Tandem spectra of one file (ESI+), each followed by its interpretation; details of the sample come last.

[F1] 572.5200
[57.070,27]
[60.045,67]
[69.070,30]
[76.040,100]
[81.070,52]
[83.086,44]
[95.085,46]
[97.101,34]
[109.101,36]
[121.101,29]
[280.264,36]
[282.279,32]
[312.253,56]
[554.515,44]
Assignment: Low-mass fragments fit 109.101 C8H13+, 97.101 C7H13+, 95.085 C7H11+, 83.086 C6H11+, 81.070 C6H9+, 76.040 C2H6NO2+, 69.070 C5H9+, 60.045 C2H6NO+, 57.070 C4H9+. tR 7.0 min.

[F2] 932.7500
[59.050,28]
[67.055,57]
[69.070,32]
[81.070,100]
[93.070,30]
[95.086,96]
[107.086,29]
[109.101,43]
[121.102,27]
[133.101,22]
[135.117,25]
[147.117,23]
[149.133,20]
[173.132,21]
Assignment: Ion formula probably C54H103NNaO9+. Another ion of the same compound would help confirm this. Estimated probability 0.70. tR 7.0 min.
Peak assignments: 173.132 C13H17+; 149.133 C11H17+; 147.117 C11H15+; 109.101 C8H13+; 107.086 C8H11+; 95.086 C7H11+; 93.070 C7H9+; 81.070 C6H9+; 69.070 C5H9+; 67.055 C5H7+; 59.050 C3H7O+

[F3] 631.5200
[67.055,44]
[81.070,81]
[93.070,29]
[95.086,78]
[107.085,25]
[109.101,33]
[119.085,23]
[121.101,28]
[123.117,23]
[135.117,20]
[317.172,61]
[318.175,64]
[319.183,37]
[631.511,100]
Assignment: Low-mass fragments fit 123.117 C9H15+, 119.085 C9H11+, 109.101 C8H13+, 107.085 C8H11+, 95.086 C7H11+, 93.070 C7H9+, 81.070 C6H9+, 67.055 C5H7+. tR 7.2 min.

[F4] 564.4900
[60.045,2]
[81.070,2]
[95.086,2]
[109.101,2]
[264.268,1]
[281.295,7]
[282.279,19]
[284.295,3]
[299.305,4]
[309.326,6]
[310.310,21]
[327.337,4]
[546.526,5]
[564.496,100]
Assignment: Low-mass fragments fit 109.101 C8H13+, 95.086 C7H11+, 81.070 C6H9+, 60.045 C2H6NO+. Tentative formulas, best first: C37H62N3O+ 0.10. tR 7.3 min.

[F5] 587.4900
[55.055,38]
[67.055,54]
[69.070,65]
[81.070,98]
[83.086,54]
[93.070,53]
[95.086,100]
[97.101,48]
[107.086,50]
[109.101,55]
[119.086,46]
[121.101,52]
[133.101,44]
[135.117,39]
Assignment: Low-mass fragments fit 119.086 C9H11+, 109.101 C8H13+, 107.086 C8H11+, 97.101 C7H13+, 95.086 C7H11+, 93.070 C7H9+, 83.086 C6H11+, 81.070 C6H9+, 69.070 C5H9+, 67.055 C5H7+, 55.055 C4H7+. tR 7.3 min.

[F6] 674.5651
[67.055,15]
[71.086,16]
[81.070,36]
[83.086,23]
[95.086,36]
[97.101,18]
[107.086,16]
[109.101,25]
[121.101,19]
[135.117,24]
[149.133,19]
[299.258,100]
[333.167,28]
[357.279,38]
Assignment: Low-mass fragments fit 149.133 C11H17+, 109.101 C8H13+, 107.086 C8H11+, 97.101 C7H13+, 95.086 C7H11+, 83.086 C6H11+, 81.070 C6H9+, 71.086 C5H11+, 67.055 C5H7+. tR 7.5 min.

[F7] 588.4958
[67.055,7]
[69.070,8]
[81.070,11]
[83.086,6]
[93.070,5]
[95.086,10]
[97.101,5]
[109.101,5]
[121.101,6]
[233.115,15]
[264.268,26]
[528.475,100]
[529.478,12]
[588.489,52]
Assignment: Losses from the precursor: C2H4O2 to 528.475. Low-mass fragments fit 109.101 C8H13+, 95.086 C7H11+, 93.070 C7H9+, 83.086 C6H11+, 81.070 C6H9+, 69.070 C5H9+, 67.055 C5H7+. tR 7.5 min.

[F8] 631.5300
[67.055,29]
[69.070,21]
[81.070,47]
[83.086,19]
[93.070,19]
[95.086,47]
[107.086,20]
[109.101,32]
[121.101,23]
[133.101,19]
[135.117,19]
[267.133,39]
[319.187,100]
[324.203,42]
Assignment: Ion formula probably C40H71O5+. Estimated probability 0.76. tR 7.5 min.
Peak assignments: 109.101 C8H13+; 107.086 C8H11+; 95.086 C7H11+; 93.070 C7H9+; 83.086 C6H11+; 81.070 C6H9+; 69.070 C5H9+; 67.055 C5H7+

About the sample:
Organism or sample type: Homo sapiens
Mass spectrometer: Q Exactive
Sample: extract: ethanol-water (9:1); method: C18 positive ESI, Q Exactive; clinical group: healthy; material: feces
Data set: Amerindians UrbanizationGradient
